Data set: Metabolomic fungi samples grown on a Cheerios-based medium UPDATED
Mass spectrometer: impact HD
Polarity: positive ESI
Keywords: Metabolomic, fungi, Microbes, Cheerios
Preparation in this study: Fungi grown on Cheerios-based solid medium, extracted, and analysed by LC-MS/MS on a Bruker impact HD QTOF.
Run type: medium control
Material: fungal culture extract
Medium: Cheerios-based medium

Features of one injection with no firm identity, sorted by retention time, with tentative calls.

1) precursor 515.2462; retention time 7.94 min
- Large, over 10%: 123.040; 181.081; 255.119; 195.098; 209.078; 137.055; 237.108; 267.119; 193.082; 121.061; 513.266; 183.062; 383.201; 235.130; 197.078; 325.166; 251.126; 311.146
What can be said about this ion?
Tentative composition C23H40NaO11+. This scan alone may not settle the call. (p = 0.58).
Fragment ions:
- 121.061 C6H10NaO+
- 193.082 C9H14NaO3+
- 195.098 C9H16NaO3+
- 251.126 C14H19O4+
- 383.201 C18H32NaO7+ (loss of C5H8O4)

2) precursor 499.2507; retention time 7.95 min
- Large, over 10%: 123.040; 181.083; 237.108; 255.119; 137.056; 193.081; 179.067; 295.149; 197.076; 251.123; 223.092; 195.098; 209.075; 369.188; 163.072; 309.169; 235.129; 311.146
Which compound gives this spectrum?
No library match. Ranked ion formulas (unconfirmed): C23H40NaO10+ 0.11.

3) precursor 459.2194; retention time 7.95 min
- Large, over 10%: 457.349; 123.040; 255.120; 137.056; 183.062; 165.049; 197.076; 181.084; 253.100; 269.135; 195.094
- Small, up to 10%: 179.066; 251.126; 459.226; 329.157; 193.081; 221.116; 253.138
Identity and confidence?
Likely magnesium adduct ion: MgC16H38N3O8Cl+. (p = 0.85)

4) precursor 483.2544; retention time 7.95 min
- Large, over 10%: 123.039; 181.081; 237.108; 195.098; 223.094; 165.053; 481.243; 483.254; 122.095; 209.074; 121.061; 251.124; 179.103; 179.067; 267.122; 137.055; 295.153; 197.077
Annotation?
Tentative composition C23H40NaO9+. This scan alone may not settle the call. (p = 0.70).
Fragment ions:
- 121.061 C6H10NaO+
- 165.053 C9H9O3+
- 179.067 C8H12NaO3+
- 179.103 C9H16NaO2+
- 267.122 C14H19O5+
- 295.153 C16H23O5+ (loss of C7H17NaO4)
- 483.254 C23H40NaO9+ precursor

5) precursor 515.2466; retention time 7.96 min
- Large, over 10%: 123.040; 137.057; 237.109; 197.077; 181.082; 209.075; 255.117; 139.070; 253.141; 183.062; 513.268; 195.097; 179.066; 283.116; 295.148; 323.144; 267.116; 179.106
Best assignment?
Tentative composition C23H40NaO11+. This scan alone may not settle the call. (p = 0.66).
Fragment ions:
- 139.070 C6H12NaO2+
- 179.066 C8H12NaO3+
- 179.106 C11H15O2+
- 183.062 C7H12NaO4+
- 195.097 C9H16NaO3+
- 197.077 C8H14NaO4+
- 283.116 C14H19O6+
- 295.148 C14H24NaO5+
- 323.144 C15H24NaO6+ (loss of C8H16O5)

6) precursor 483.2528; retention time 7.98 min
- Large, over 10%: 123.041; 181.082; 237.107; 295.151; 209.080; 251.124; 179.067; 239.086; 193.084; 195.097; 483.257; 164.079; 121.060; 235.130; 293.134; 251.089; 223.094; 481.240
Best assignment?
Tentative composition C23H40NaO9+. This scan alone may not settle the call. (p = 0.71).
Fragment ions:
- 121.060 C6H10NaO+
- 195.097 C9H16NaO3+
- 239.086 C10H16NaO5+
- 293.134 C14H22NaO5+ (loss of C9H18O4)
- 483.257 C23H40NaO9+ precursor

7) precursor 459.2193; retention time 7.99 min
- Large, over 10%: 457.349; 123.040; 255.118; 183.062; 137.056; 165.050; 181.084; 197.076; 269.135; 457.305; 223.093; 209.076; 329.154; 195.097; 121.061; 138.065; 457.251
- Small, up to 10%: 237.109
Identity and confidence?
Likely magnesium adduct ion: MgC16H38N3O8Cl+. (p = 0.85)

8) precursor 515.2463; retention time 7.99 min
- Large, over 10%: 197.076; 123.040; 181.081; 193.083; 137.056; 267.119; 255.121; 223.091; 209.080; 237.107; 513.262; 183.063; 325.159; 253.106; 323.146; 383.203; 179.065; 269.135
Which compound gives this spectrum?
Tentative composition C23H40NaO11+. This scan alone may not settle the call. (p = 0.57).
Fragment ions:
- 179.065 C8H12NaO3+
- 183.063 C9H11O4+
- 197.076 C8H14NaO4+
- 223.091 C10H16NaO4+
- 253.106 C13H17O5+
- 323.146 C15H24NaO6+ (loss of C8H16O5)

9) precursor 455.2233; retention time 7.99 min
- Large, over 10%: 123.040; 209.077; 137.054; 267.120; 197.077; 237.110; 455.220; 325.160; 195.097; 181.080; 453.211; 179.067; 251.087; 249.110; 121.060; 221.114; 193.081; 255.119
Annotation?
Likely formula C21H36O9 ([M+Na]+, ion C21H36NaO9+). This scan alone may not settle the call. (p = 0.76).
Fragment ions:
- 121.060 C6H10NaO+
- 179.067 C8H12NaO3+
- 193.081 C9H14NaO3+
- 195.097 C9H16NaO3+
- 251.087 C11H16NaO5+
- 455.220 C21H36NaO9+ precursor

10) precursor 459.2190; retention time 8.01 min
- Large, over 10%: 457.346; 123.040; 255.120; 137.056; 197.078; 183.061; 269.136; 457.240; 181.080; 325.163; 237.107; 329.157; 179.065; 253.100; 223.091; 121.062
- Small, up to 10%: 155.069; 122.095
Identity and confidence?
Likely magnesium adduct ion: MgC16H38N3O8Cl+. (p = 0.85)

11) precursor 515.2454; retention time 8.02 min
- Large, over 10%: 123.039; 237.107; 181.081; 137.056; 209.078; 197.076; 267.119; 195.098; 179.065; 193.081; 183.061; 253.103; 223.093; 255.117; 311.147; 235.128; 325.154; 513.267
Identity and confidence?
Tentative composition C23H40NaO11+. This scan alone may not settle the call. (p = 0.69).
Fragment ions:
- 179.065 C8H12NaO3+
- 183.061 C7H12NaO4+
- 193.081 C9H14NaO3+
- 197.076 C8H14NaO4+
- 235.128 C12H20NaO3+
- 311.147 C16H23O6+

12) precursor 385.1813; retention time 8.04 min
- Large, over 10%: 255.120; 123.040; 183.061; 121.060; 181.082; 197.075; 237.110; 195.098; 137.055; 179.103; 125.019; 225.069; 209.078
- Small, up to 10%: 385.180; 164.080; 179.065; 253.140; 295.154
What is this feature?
Tentative composition C17H30NaO8+. (p = 0.60).
Fragment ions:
- 125.019 C4H6NaO3+
- 179.065 C8H12NaO3+
- 179.103 C9H16NaO2+
- 183.061 C7H12NaO4+
- 197.075 C8H14NaO4+ (loss of C9H16O4)
- 253.140 C12H22NaO4+ (loss of C5H8O4)
- 295.154 C16H23O5+ (loss of CH7NaO3)
- 385.180 C17H30NaO8+ precursor

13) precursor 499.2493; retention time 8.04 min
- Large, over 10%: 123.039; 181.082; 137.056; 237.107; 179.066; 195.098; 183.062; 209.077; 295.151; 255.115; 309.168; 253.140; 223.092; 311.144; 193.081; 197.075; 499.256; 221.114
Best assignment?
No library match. Ranked ion formulas (unconfirmed): C23H40NaO10+ 0.12.

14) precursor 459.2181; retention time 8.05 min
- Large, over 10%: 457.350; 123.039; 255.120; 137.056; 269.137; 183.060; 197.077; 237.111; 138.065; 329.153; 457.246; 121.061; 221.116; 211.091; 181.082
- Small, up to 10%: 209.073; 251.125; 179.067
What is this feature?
Likely magnesium adduct ion: MgC16H38N3O8Cl+. (p = 0.85)

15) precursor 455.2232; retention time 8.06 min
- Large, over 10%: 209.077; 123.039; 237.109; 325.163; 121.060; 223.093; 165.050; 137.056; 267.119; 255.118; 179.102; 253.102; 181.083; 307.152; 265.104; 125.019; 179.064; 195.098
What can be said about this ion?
Likely formula C21H36O9 ([M+Na]+, ion C21H36NaO9+). This scan alone may not settle the call. (p = 0.77).
Fragment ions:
- 121.060 C6H10NaO+
- 125.019 C4H6NaO3+
- 165.050 C7H10NaO3+
- 179.102 C9H16NaO2+
- 253.102 C11H18NaO5+
- 255.118 C11H20NaO5+
- 265.104 C12H18NaO5+ (loss of C9H18O4)
- 307.152 C15H24NaO5+ (loss of C6H12O4)
- 325.163 C17H25O6+ (loss of C4H11NaO3)
